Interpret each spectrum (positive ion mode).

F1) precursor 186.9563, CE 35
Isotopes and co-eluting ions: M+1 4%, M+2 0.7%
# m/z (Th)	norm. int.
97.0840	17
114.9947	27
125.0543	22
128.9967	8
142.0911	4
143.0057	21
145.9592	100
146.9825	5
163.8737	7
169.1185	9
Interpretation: Reads as inorganic or metal-containing ion. A better scan would help confirm this. Observed at 1513 s.

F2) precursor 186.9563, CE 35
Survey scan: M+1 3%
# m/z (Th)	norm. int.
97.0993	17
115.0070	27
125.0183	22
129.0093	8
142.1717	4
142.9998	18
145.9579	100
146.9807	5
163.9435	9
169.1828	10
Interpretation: Reads as inorganic or metal-containing ion. A better scan would help confirm this. Observed at 1516 s.

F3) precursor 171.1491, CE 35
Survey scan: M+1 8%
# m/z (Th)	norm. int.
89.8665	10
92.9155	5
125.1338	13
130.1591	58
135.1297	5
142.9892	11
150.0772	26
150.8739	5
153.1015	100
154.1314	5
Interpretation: Ion formula probably C9H19N2O+. A better scan would help confirm this. Much of the strong signal is not assigned to this ion. Observed at 1535 s.

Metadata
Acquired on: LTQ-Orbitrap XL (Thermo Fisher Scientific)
Sample: blank injection
Project: Physcomitrella patens metabolite analysis using stable isotopes
